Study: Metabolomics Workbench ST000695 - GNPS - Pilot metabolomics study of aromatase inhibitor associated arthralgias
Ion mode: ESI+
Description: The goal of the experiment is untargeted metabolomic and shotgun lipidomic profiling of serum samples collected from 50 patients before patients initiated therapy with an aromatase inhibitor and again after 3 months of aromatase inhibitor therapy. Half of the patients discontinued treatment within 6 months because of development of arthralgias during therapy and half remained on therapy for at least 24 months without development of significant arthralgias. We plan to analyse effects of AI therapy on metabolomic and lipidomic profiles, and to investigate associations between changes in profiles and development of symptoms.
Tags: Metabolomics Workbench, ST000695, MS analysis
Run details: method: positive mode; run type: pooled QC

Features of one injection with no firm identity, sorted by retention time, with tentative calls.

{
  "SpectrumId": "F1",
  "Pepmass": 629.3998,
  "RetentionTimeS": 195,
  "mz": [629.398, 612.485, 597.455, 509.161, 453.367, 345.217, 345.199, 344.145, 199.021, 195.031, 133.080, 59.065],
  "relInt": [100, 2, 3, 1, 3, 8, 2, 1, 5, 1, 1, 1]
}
Ion formula probably C35H58NaO8+. (p = 0.66)

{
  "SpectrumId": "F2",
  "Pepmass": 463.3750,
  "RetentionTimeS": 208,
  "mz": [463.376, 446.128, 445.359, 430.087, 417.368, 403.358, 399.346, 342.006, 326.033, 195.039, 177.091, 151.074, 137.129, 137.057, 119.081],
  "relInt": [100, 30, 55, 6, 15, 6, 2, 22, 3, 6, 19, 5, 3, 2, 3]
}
Neutral losses: C2H4O2 to 403.358. Ion formula C29H51O4+; adduct and structure open. A better scan would help confirm this.

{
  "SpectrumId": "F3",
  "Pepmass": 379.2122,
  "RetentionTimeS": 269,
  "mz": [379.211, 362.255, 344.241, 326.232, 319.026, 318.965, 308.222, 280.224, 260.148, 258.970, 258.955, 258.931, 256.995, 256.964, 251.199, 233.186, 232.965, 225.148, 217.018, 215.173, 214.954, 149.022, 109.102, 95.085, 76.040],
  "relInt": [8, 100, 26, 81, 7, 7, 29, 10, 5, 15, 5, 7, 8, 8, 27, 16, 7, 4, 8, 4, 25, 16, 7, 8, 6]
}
Low-mass fragments fit 109.102 C8H13+, 76.040 C2H6NO2+.

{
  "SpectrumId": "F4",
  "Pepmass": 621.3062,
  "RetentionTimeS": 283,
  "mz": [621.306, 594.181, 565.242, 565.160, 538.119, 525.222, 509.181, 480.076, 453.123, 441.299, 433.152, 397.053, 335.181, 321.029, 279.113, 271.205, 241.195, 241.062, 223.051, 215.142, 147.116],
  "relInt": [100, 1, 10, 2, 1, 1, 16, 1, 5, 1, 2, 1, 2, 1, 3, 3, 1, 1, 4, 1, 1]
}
Likely formula C33H50O7P2 ([M+H]+, ion C33H51O7P2+).

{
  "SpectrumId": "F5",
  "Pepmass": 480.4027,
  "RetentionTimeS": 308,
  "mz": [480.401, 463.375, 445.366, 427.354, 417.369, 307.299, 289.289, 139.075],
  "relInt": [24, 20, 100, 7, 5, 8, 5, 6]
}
Likely formula C29H50O4 ([M+NH4]+, ion C29H54NO4+). (p = 0.82).
Chance of each structure for C29H50O4 [M+NH4]+: Alpha-Tocospiro A, CC(=O)C1(O)C(C)=C(C)C(=O)C12CCC(C)(CCCC(C)CCCC(C)CCCC(C)C)O2, p=0.19; CC1=C(C)C(=O)C2(CCC(C)(O)CCCC(C)CCCC(C)CCCC(C)C)OC2(C)C1=O, p=0.12; CC(=O)C12OC(C)(CCCC(C)CCCC(C)CCCC(C)C)CCC1(O)C(=O)C(C)=C2C, p=0.07; other, p=0.62

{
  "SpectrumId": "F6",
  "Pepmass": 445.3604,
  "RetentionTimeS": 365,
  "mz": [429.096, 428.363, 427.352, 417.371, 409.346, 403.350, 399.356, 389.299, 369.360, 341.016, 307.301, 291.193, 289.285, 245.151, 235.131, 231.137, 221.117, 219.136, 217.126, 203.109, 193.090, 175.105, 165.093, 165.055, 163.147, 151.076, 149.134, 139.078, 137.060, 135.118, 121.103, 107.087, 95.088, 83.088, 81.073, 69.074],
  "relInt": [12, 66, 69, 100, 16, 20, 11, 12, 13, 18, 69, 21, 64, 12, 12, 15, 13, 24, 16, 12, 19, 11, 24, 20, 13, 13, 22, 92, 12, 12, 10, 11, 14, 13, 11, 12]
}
Neutral losses: H2O to 427.352, CH2O2 to 399.356, C4H8 to 389.299.

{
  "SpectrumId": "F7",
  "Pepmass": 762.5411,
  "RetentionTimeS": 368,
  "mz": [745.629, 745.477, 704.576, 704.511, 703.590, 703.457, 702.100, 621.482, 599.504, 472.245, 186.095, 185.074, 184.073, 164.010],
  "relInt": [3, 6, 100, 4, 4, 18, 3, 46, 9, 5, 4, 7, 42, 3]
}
Ion formula probably C42H78NNaO7P+. Another ion of the same compound would help confirm this.

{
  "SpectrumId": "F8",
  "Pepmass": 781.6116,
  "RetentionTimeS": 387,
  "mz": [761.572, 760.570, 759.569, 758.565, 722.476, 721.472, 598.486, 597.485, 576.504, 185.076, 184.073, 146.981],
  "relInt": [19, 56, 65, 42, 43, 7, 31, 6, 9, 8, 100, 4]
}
Tentatively the lipid SM 40:4;O2 (C45H85N2O6P, [M+H]+).

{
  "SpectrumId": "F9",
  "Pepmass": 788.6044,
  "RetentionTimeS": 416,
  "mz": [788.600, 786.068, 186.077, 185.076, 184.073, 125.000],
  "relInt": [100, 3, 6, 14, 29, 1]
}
Ion formula probably C44H85NO8P+. What was isolated is the M+2 isotope of that ion. (p = 0.82)

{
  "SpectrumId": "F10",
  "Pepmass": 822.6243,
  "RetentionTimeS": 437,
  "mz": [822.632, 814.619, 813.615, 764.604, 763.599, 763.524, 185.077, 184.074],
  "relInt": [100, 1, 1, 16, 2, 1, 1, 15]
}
Tentatively the lipid PC O-40:6 (C48H86NO7P, [M+H]+). What was isolated is the M+2 isotope of that ion. (p = 0.58)

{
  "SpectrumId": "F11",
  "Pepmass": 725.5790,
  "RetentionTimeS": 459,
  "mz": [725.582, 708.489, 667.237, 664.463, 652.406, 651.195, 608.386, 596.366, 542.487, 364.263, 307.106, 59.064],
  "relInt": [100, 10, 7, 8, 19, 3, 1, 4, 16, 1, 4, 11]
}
Ion formula probably C45H77N2O5+. Another ion of the same compound would help confirm this.

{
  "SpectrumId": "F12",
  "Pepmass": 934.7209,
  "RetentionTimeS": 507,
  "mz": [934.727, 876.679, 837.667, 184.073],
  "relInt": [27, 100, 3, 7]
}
Ion formula probably C55H101NO8P+.

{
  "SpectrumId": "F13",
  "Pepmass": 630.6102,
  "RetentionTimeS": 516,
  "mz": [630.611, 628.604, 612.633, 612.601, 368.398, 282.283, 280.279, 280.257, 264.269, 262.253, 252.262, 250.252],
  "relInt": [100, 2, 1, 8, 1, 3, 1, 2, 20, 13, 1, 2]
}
Neutral losses: H2O to 612.601. Ranked ion formulas (unconfirmed): C37H80N3O4+ 0.09.

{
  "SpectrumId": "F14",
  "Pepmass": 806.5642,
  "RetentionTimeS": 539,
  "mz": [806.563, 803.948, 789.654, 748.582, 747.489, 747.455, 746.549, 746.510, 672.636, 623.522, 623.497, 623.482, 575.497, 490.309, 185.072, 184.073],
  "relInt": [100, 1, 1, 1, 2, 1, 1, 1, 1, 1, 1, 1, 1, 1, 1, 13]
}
Likely formula C46H80NO8P ([M+H]+, ion C46H81NO8P+). (p = 0.85)

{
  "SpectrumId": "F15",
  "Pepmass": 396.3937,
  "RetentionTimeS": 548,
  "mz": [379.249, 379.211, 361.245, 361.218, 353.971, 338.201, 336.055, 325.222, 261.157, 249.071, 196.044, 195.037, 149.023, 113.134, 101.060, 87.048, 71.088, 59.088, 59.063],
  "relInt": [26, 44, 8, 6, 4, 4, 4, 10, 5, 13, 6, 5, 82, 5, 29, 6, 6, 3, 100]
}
Low-mass fragments fit 113.134 C8H17+, 101.060 C5H9O2+.
